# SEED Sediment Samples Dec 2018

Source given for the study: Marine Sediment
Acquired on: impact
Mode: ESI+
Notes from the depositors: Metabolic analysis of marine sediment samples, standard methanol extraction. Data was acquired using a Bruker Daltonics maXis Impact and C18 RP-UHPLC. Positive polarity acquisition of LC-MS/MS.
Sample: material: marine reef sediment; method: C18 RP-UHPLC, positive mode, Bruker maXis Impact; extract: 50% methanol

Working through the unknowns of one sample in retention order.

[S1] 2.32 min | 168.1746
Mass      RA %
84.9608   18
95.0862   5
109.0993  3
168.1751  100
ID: Best ion formula, uncertain: C11H22N+.

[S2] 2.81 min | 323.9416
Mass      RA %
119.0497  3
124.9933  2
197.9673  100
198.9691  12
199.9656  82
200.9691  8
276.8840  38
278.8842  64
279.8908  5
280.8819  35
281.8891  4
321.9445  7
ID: Likely inorganic or metal-containing ion.

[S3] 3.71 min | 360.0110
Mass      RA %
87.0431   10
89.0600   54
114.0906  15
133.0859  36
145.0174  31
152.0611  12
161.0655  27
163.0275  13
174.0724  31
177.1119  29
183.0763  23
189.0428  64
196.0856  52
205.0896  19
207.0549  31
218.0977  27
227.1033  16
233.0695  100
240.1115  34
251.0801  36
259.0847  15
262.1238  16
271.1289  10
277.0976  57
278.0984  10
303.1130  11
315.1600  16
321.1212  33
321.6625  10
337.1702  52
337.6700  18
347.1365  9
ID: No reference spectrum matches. No formula scored well. Small ions: 133.0859 C6H13O3+, 89.0600 C4H9O2+. Possible markers: 133.0859 (polyethylene glycol unit), 89.0600 (polyethylene glycol unit).

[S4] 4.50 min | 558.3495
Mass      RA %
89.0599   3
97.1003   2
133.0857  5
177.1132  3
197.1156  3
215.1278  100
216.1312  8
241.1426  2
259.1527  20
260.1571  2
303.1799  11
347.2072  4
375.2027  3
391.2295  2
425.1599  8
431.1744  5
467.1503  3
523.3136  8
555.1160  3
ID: Ion C25H52NO12+, likely [M+NH4]+ of C25H48O12; structure open. This scan alone may not settle the call.
Ranked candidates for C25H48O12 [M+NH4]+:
10% O=C(O)CCCCCCCC(=O)OCCOCCOCCOCCOCCOCCOCCOCCO (in silico)
7% O=C(CCCCCCCC(=O)OCCOCCOCCOCCO)OCCOCCOCCOCCO (in silico)
83% something else

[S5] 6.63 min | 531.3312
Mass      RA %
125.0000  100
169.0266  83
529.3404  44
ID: Best ion formula, uncertain: C24H52O10P+. This ion alone may not settle the call.

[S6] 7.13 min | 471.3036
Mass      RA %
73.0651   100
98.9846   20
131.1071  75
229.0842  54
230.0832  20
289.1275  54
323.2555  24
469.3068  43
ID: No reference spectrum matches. No formula scored well. Small ions: 131.1071 C7H15O2+, 73.0651 C4H9O+.

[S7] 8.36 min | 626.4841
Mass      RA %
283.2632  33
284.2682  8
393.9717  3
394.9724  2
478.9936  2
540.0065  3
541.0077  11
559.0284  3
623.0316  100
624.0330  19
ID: Composition C32H68NO10+; not identified further. Much of the strong signal is not assigned to this ion.

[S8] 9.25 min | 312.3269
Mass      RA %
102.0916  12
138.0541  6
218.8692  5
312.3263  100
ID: Ion C20H42NO+, likely [M+H]+ of C20H41NO; structure open. This scan alone may not settle the call.

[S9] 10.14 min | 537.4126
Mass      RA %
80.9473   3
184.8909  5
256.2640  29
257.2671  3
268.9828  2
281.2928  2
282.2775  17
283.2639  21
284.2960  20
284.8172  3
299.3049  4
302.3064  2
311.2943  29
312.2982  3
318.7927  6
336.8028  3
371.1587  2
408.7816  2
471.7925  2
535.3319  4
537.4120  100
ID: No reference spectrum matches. No formula scored well.
